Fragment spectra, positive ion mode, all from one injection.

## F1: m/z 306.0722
Very strong (50-100%): 100.0215 [C4H6NS+]. Strong (20-50%): 279.0618 [C13H15N2OS2+ (HCN lost)]. Medium (5-20%): 306.0725 [precursor], 190.0320 [C10H8NOS+], 180.0477 [C9H10NOS+], 153.0481 [C7H9N2S+]. Weak (0-5%): 222.0044 [C10H8NOS2+ (C4H8N2 lost)], 219.0588, 114.0372.
Best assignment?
Ion C14H16N3OS2+, likely [M+H]+ of C14H15N3OS2; structure open. Retention time: 5.0 min.
Candidates for C14H15N3OS2 [M+H]+, with the chance of each: CN1C(C#N)CSC1C1CSC(c2ccccc2O)=N1 (in silico) (0.16); not listed (0.84)

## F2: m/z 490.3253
Very strong (50-100%): 490.3255 [precursor]. Medium (5-20%): 419.2877 [C22H40N2NaO4+ (C3H5NO lost)], 373.2817 [C21H38N2NaO2+], 306.2030. Weak (0-5%): 376.9403, 370.6893, 355.1222, 317.3899, 154.0840 [C6H13NNaO2+].
Annotation?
Ion C25H45N3NaO5+, likely [M+Na]+ of C25H45N3O5; structure open. Retention time: 5.1 min.

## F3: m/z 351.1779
Very strong (50-100%): 351.1774 [precursor]. Strong (20-50%): 319.1521 [C16H24NaO5+ (CH4O lost)], 291.1563 [C15H24NaO4+ (C2H4O2 lost)], 207.0641. Medium (5-20%): 303.1939, 256.8907, 87.0560.
Which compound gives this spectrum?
Ion formula probably C17H28NaO6+. Retention time: 5.2 min.

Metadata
The study covers: Pseudomonas, Bacillus
Instrument: Q Exactive
Preparation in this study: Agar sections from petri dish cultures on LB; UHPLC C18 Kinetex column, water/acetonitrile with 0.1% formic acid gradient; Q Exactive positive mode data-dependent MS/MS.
Sample: medium: LB agar; time: 96 h
Study: Pseud Bac timecourse 2
